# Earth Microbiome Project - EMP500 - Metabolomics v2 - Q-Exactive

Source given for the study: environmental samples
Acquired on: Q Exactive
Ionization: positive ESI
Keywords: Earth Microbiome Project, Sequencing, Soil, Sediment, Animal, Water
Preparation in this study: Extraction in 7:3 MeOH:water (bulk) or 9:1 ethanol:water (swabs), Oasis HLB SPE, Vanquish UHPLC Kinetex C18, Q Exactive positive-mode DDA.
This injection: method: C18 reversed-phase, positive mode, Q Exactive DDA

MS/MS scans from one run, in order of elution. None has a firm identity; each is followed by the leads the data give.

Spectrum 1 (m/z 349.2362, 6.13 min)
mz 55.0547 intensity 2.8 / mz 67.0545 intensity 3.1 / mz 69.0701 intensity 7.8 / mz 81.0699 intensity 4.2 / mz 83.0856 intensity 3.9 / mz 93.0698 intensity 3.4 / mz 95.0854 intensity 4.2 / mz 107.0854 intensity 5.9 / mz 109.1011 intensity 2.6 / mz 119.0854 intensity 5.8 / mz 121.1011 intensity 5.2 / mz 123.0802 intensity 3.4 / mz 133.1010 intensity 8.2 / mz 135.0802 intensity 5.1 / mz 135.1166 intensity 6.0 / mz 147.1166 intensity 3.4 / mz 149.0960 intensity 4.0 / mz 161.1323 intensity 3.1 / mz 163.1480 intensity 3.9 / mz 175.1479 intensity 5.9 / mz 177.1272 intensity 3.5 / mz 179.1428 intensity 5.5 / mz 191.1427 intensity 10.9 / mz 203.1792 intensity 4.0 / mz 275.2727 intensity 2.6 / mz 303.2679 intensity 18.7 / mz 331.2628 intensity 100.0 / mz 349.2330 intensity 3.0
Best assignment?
Ion formula probably C19H34NaO4+. Much of the strong signal is not assigned to this ion.

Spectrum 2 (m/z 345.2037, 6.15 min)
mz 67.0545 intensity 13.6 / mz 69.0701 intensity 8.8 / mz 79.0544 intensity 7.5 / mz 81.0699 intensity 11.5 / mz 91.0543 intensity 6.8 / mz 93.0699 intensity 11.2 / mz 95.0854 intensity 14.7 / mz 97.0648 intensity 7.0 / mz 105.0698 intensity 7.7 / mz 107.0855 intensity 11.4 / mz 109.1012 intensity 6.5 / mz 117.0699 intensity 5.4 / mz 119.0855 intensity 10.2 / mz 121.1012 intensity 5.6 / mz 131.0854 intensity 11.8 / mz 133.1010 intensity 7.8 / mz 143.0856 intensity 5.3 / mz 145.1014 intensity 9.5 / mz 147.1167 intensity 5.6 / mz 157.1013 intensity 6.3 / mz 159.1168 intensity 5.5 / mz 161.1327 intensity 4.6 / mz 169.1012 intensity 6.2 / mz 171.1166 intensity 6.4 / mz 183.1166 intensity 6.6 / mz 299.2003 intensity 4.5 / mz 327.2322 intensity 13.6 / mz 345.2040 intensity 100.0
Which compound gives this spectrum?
Likely formula C19H30O4 ([M+Na]+, ion C19H30NaO4+). Likely class: Steroids and steroid derivatives.

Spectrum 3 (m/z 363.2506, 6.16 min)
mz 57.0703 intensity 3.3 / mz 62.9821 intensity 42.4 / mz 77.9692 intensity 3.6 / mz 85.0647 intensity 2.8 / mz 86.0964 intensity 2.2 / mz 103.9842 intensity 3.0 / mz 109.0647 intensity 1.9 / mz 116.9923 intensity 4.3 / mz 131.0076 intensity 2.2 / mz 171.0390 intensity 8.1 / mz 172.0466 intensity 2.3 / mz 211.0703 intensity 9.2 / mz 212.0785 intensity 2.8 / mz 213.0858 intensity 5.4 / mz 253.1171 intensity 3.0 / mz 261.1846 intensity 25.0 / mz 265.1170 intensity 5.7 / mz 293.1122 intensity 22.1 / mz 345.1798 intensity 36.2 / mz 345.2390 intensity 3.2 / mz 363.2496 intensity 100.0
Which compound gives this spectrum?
Ion formula probably C20H36NaO4+. This ion alone may not settle the call.
